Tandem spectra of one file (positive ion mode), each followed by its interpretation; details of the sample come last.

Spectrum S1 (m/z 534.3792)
121.0657;0.048 (C8H9O+) / 147.1167;0.042 (C11H15+) / 161.0952;0.056 (C11H13O+) / 161.1326;0.055 (C12H17+) / 164.1053;0.055 (C10H14NO+) / 165.0900;0.046 (C10H13O2+) / 173.1296;0.048 / 178.1234;0.053 (C11H16NO+) / 179.1072;0.042 (C11H15O2+) / 180.1014;0.058 (C10H14NO2+) / 255.2095;0.072 (C19H27+) / 281.2263;0.124 (C21H29+) / 299.2346;0.274 (C21H31O+) / 300.2390;0.086 / 317.2475;0.181 (C21H33O2+) / 350.1012;0.121 / 427.3195;0.275 (C28H43O3+) / 428.3227;0.109 / 456.3457;0.295 (C29H46NO3+) / 457.3481;0.078 / 474.3574;1.000 (C29H48NO4+) / 475.1839;0.077 / 475.3598;0.332 / 476.3624;0.052 / 516.3644;0.205 (C31H50NO5+) / 517.3693;0.085 / 534.3779;0.468 (C31H52NO6+ (precursor))
ID: C31H52NO6+; most likely C31H51NO6 as [M+H]+. No structure assigned. (p = 0.72). It comes off at 6.2 min.

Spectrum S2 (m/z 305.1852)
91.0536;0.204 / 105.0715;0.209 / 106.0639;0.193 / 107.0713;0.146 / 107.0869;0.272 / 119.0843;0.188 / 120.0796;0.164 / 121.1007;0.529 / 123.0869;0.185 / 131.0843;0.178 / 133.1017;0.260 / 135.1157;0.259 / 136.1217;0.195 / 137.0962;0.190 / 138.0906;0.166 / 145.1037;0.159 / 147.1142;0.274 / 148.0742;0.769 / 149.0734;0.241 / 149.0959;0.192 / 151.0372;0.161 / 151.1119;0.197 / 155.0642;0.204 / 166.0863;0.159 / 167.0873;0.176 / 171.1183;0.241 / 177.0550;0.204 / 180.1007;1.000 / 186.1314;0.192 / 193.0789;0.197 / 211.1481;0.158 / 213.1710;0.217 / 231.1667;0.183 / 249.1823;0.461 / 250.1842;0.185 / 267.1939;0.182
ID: Fragments with one fitting formula: 107.0869 C8H11+. Tentative formulas, best first: C17H25N2O3+ (79% of fragment height). It comes off at 6.4 min.

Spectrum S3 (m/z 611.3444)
108.0795;0.111 (C7H10N+) / 126.0909;0.046 (C7H12NO+) / 150.0905;0.477 (C9H12NO+) / 151.0943;0.050 / 166.0861;0.047 (C9H12NO2+) / 168.1017;1.000 (C9H14NO2+) / 169.1034;0.124 / 180.1010;0.122 (C10H14NO2+) / 233.1634;0.058 (C14H21N2O+) / 275.1748;0.465 (C16H23N2O2+) / 276.1787;0.097 / 293.1852;0.858 (C16H25N2O3+) / 294.1890;0.233 / 611.3400;0.044 (C33H47N4O7+ (precursor))
ID: Tentative composition C33H47N4O7+. (p = 0.85). It comes off at 6.5 min.

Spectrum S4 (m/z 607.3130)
108.0796;0.091 (C7H10N+) / 126.0919;0.043 (C7H12NO+) / 148.0775;0.196 / 149.0792;0.042 / 150.0917;0.486 (C9H12NO+) / 166.0860;0.424 (C9H12NO2+) / 167.0872;0.084 / 168.1017;1.000 (C9H14NO2+) / 169.1066;0.042 / 180.1019;0.175 (C10H14NO2+) / 181.1037;0.051 / 233.1651;0.082 (C14H21N2O+) / 273.1596;0.080 (C16H21N2O2+) / 275.1754;0.384 (C16H23N2O2+) / 291.1701;0.086 (C16H23N2O3+) / 293.1852;0.759 (C16H25N2O3+) / 294.1864;0.045 / 301.1556;0.041 / 315.0527;0.061 / 481.1394;0.045 / 482.2269;0.061
ID: C33H43N4O7+; most likely C33H42N4O7 as [M+H]+. No structure assigned. (p = 0.73). It comes off at 6.5 min.

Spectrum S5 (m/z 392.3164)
95.0863;0.122 (C7H11+) / 107.0857;0.238 (C8H11+) / 109.1014;0.191 (C8H13+) / 119.0858;0.117 (C9H11+) / 121.0997;0.244 (C9H13+) / 131.0857;0.117 (C10H11+) / 133.0989;0.219 / 135.1164;0.238 (C10H15+) / 145.1011;0.117 (C11H13+) / 147.1164;0.365 (C11H15+) / 149.1320;0.181 (C11H17+) / 159.1162;0.215 (C12H15+) / 161.1299;0.351 / 163.1485;0.295 (C12H19+) / 167.1054;0.115 (C10H15O2+) / 175.1466;0.163 (C13H19+) / 193.1244;0.109 / 195.1369;0.124 (C12H19O2+) / 201.1637;0.137 (C15H21+) / 207.1407;0.166 / 215.1795;0.295 (C16H23+) / 221.1558;0.171 (C14H21O2+) / 229.1944;0.110 (C17H25+) / 235.1699;0.108 (C15H23O2+) / 243.2078;0.121 (C18H27+) / 247.1672;0.233 (C16H23O2+) / 249.1832;0.130 (C16H25O2+) / 261.1828;0.328 (C17H25O2+) / 263.2019;0.112 (C17H27O2+) / 275.2005;0.196 (C18H27O2+) / 311.2677;0.120 / 339.2643;0.127 (C24H35O+) / 357.2776;1.000 (C24H37O2+) / 358.2778;0.156 / 374.3063;0.379 (C24H40NO2+) / 375.3040;0.150
ID: Ion formula C24H42NO3+; adduct and structure open. This scan alone may not settle the call. (p = 0.96). It comes off at 6.5 min.
Candidates, with the chance of each: CC(CCC(=O)O)C1CCC2C3C(=O)CC4CCCCC4(C)C3CCC12C as [M+NH4]+ 6%; CC(CCC(=O)O)C1CCC2C3CCC4CC(N)CCC4(C)C3CC(O)C12C as [M+H]+ 5%; not listed 89%

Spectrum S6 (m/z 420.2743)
107.0812;0.121 / 108.0819;0.217 (C7H10N+) / 116.0711;0.102 (C5H10NO2+) / 124.0391;1.000 (C6H6NO2+) / 125.0409;0.108 / 126.0936;0.249 / 134.0063;0.160 (C3H4NO5+) / 139.1080;0.142 / 150.0924;0.129 (C9H12NO+) / 154.0890;0.101 / 161.0666;0.137 / 166.0881;0.157 / 168.1005;0.279 (C9H14NO2+) / 170.1022;0.149 / 180.1021;0.249 (C10H14NO2+) / 194.1143;0.153 / 203.1105;0.111 / 217.1702;0.101 / 225.1384;0.114 / 236.1176;0.137 / 240.1247;0.146 (C12H18NO4+) / 244.0974;0.096 / 248.1644;0.114 (C15H22NO2+) / 271.1450;0.174 / 289.1228;0.111 / 295.1430;0.650 / 296.1500;0.102 (C15H22NO5+) / 297.1576;0.114 / 298.1660;0.320 (C15H24NO5+) / 299.1657;0.125 / 309.1781;0.110 / 319.1485;0.111 / 319.1876;0.108 (C19H27O4+) / 330.1579;0.096 / 346.2041;0.110 (C20H28NO4+) / 420.2705;0.304 (C24H38NO5+ (precursor))
ID: Tentative composition C24H38NO5+. This scan alone may not settle the call. (p = 0.73). It comes off at 6.5 min.

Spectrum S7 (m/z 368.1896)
97.0117;0.064 (C5H5S+) / 105.0698;0.054 (C8H9+) / 107.0864;0.066 (C8H11+) / 111.0261;0.060 (C6H7S+) / 116.0690;0.065 (C5H10NO2+) / 117.0701;0.070 (C9H9+) / 119.0851;0.088 (C9H11+) / 131.0150;0.070 (C5H7O2S+) / 131.0843;0.070 (C10H11+) / 132.0111;1.000 (C4H6NO2S+) / 133.0112;0.070 (C8H5S+) / 133.0982;0.093 / 134.0074;0.064 (C7H4NS+) / 143.0835;0.055 (C11H11+) / 145.1018;0.067 (C11H13+) / 146.0271;0.137 (C5H8NO2S+) / 147.1141;0.054 / 158.0244;0.092 / 159.1145;0.094 / 160.0406;0.064 / 161.1331;0.120 (C12H17+) / 172.0396;0.098 (C10H6NO2+) / 172.1108;0.054 (C12H14N+) / 177.0541;0.062 (C10H9O3+) / 178.1592;0.051 (C12H20N+) / 180.0861;0.068 / 185.1344;0.131 (C11H21S+) / 187.1456;0.188 (C14H19+) / 192.0312;0.064 (C6H10NO4S+) / 262.1613;0.229 / 263.1649;0.089 / 308.1668;0.353 (C17H26NO2S+) / 309.1734;0.064 / 322.1837;0.409 (C18H28NO2S+) / 323.1915;0.051 / 368.1905;0.090 (C19H30NO4S+ (precursor))
ID: C19H30NO4S+; most likely C19H29NO4S as [M+H]+. No structure assigned. This scan alone may not settle the call. (p = 0.84). It comes off at 6.6 min.

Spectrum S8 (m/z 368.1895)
91.0523;0.104 (C7H7+) / 93.0693;0.075 (C7H9+) / 105.0696;0.104 (C8H9+) / 107.0856;0.081 (C8H11+) / 112.0211;0.056 (C5H6NS+) / 114.0553;0.055 (C5H8NO2+) / 116.0695;0.128 (C5H10NO2+) / 117.0698;0.187 (C9H9+) / 119.0865;0.140 (C9H11+) / 131.0143;0.142 / 131.0856;0.134 (C10H11+) / 132.0108;1.000 (C4H6NO2S+) / 133.0978;0.115 / 134.0105;0.076 / 137.0442;0.071 / 140.0523;0.080 (C7H10NS+) / 145.1008;0.109 (C11H13+) / 146.0257;0.172 (C5H8NO2S+) / 151.0565;0.069 (C9H11S+) / 154.0676;0.060 (C8H12NS+) / 159.1163;0.080 (C12H15+) / 160.0423;0.123 (C6H10NO2S+) / 161.1304;0.120 (C12H17+) / 172.0415;0.055 (C7H10NO2S+) / 175.0073;0.075 (C6H7O4S+) / 178.1580;0.067 (C12H20N+) / 187.1459;0.096 (C14H19+) / 192.0311;0.134 / 204.1758;0.075 / 219.1191;0.133 (C14H19S+) / 262.1614;0.303 / 308.1682;0.516 (C17H26NO2S+) / 309.1710;0.079 / 322.1844;0.390 (C18H28NO2S+) / 323.1875;0.101 / 368.1892;0.415 (C19H30NO4S+ (precursor))
ID: C19H30NO4S+; most likely C19H29NO4S as [M+H]+. No structure assigned. (p = 0.88). It comes off at 6.7 min.

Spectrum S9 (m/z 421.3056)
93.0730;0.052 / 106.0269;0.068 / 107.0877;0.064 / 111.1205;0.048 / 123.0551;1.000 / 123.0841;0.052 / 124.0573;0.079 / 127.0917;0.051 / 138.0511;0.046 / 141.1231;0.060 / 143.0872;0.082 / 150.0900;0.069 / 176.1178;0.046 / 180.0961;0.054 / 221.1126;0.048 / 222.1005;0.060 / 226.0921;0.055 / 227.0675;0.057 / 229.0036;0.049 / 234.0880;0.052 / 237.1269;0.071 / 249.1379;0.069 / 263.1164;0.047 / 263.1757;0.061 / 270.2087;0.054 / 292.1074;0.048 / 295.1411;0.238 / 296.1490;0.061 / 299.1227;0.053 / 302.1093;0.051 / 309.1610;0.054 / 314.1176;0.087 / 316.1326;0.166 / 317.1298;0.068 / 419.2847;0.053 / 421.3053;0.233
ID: Tentative composition C27H42NaO2+. Another ion of the same compound would help confirm this. Some main peaks are unassigned, so the spectrum may be mixed. It comes off at 6.7 min.

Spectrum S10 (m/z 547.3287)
255.1489;0.355 (C16H19N2O+) / 256.1494;0.062 / 422.2444;1.000 / 423.2463;0.273 / 424.2508;0.051 / 547.3300;0.217 (C32H43N4O4+ (precursor))
ID: C32H43N4O4+; most likely C32H42N4O4 as [M+H]+. No structure assigned. Class: Tetrapyrroles and derivatives. (p = 0.79). It comes off at 6.9 min.

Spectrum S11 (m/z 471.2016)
105.0693;0.353 (C8H9+) / 119.0822;0.133 / 126.0939;0.173 / 131.0827;0.175 / 135.1197;0.149 / 147.1158;0.151 (C11H15+) / 149.0609;0.152 (C9H9O2+) / 161.0605;1.000 (C10H9O2+) / 162.0599;0.130 / 162.0940;0.141 / 164.1490;0.168 / 168.0981;0.159 / 171.0809;0.134 (C12H11O+) / 173.0636;0.168 / 173.1286;0.145 / 180.1014;0.130 / 187.1133;0.143 (C13H15O+) / 189.1611;0.157 / 203.1363;0.135 / 211.1488;0.149 (C16H19+) / 213.0921;0.361 (C14H13O2+) / 231.0614;0.133 / 234.1039;0.131 / 243.1321;0.150 / 295.1439;0.135 / 331.1368;0.153 (C15H23O8+) / 339.1906;0.181 / 343.2342;0.402 / 367.1934;0.195 (C23H27O4+) / 407.1814;0.163 (C25H27O5+) / 409.1935;0.139 / 425.1988;0.533 (C25H29O6+) / 425.2486;0.143 / 426.2059;0.158 / 427.2161;0.133 / 469.3206;0.175
ID: [M+H]+ of C26H30O8; best candidate, uncertain: Limonin, CC1(C)OC2CC(=O)OCC23C1CC(=O)C1(C)C3CCC2(C)C(c3ccoc3)OC(=O)C3OC321. Class: Steroids and steroid derivatives. (p = 0.56). It comes off at 6.9 min.
Candidates for C26H30O8 [M+H]+, with the chance of each: Limonin, CC1(C)OC2CC(=O)OCC23C1CC(=O)C1(C)C3CCC2(C)C(c3ccoc3)OC(=O)C3OC321 56%; CC1(C)OC2CC(=O)OCC23C1CC(=O)C1(C)C3CCC2(C)C(c3ccco3)OC(=O)C3OC321 4%; not listed 40%

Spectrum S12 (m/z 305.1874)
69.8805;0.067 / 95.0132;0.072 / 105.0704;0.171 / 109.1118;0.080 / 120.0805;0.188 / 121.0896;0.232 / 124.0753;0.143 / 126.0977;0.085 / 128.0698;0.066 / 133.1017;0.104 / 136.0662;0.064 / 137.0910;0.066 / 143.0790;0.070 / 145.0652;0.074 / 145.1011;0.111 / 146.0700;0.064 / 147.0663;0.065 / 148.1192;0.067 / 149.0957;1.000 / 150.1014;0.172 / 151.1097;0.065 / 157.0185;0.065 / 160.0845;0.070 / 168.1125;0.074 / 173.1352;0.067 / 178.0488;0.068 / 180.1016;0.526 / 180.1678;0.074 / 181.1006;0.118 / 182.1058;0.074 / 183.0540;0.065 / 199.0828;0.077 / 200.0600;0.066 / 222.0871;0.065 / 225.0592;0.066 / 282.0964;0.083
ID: Tentative formulas, best first: C17H25N2O3+ (81% of fragment height). It comes off at 6.9 min.

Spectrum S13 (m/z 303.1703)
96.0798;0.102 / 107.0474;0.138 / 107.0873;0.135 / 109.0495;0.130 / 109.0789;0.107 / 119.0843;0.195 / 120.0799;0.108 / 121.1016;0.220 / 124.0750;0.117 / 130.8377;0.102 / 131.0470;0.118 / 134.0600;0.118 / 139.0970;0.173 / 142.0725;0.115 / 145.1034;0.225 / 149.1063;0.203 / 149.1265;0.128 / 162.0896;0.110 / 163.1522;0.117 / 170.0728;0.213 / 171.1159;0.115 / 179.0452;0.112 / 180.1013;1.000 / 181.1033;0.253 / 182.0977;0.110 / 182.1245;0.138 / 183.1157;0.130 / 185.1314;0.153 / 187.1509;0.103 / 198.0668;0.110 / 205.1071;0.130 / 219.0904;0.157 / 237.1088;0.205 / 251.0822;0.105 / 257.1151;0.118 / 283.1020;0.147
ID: Fragments with one fitting formula: 149.1265 C6H17N2O2+, 121.1016 C9H13+. Tentative formulas, best first: C17H23N2O3+ (67% of fragment height). It comes off at 7.0 min.

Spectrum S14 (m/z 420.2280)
124.0379;0.049 (C6H6NO2+) / 130.0647;0.174 (C9H8N+) / 166.0852;0.267 (C9H12NO2+) / 180.1019;0.161 (C10H14NO2+) / 280.1179;0.047 / 286.0229;0.044 / 295.1433;1.000 (C18H19N2O2+) / 296.1462;0.251 / 297.1513;0.040
ID: Tentative composition C25H30N3O3+. (p = 0.61). It comes off at 7.0 min.

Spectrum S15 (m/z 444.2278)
95.0889;0.038 / 119.0833;0.040 / 130.0642;0.101 / 131.0691;0.048 / 145.0963;0.033 (C6H13N2O2+) / 148.0732;0.318 / 149.0744;0.055 / 149.0936;0.044 / 150.0922;0.037 (C9H12NO+) / 153.0881;0.039 (C7H14NaO2+) / 169.1018;0.030 (C13H13+) / 173.1272;0.044 (C8H17N2O2+) / 180.1032;0.050 (C10H14NO2+) / 187.1376;0.040 / 188.0700;0.049 / 190.0863;0.033 (C11H12NO2+) / 202.0839;0.702 / 202.1263;0.043 / 203.0874;0.136 / 204.1477;0.036 / 211.1165;0.033 / 211.1468;0.034 / 215.1766;0.040 / 227.1426;0.032 / 250.1533;0.044 / 271.2096;0.036 / 299.1052;0.032 (C19H16NaO2+) / 315.1665;0.740 / 316.1716;0.091 / 319.1467;0.072 / 320.1414;0.048 / 327.1665;0.120 / 349.1466;0.032 / 365.2726;0.040 / 411.2849;0.070 / 444.2269;1.000 (C25H31N3NaO3+ (precursor))
ID: Tentative composition C25H31N3NaO3+. (p = 0.89). It comes off at 7.0 min.

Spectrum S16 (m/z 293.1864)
94.0642;0.067 (C6H8N+) / 108.0811;1.000 (C7H10N+) / 109.0785;0.105 / 119.0902;0.077 / 121.0598;0.069 (C3H9N2O3+) / 122.0972;0.098 (C8H12N+) / 123.1054;0.064 / 126.0910;0.163 (C7H12NO+) / 129.0647;0.068 (C5H9N2O2+) / 134.1047;0.080 / 147.0855;0.061 / 150.0912;0.389 (C9H12NO+) / 150.1289;0.061 (C10H16N+) / 154.0807;0.065 / 159.1259;0.077 / 160.1095;0.096 / 161.1046;0.078 / 165.0773;0.061 / 165.1360;0.083 / 168.1004;0.844 (C9H14NO2+) / 169.0992;0.175 (C13H13+) / 173.1285;0.067 (C8H17N2O2+) / 179.1085;0.073 / 185.1332;0.061 (C14H17+) / 199.1275;0.078 / 203.1419;0.068 (C14H19O+) / 221.0602;0.064 / 222.1205;0.071 / 233.1734;0.091 / 234.0788;0.119 / 234.1830;0.062 (C15H24NO+) / 235.1628;0.066 / 251.0192;0.064 / 276.1947;0.062 / 282.9214;0.067 / 283.1823;0.069
ID: Tentative composition C16H25N2O3+. (p = 0.53). It comes off at 7.0 min.

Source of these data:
Species: Homo sapiens
Mass spectrometer: maXis
Study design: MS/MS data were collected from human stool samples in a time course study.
Material: stool
Method: maXis instrument, MS/MS
Study: Human Stool Study from Human Stool
MassIVE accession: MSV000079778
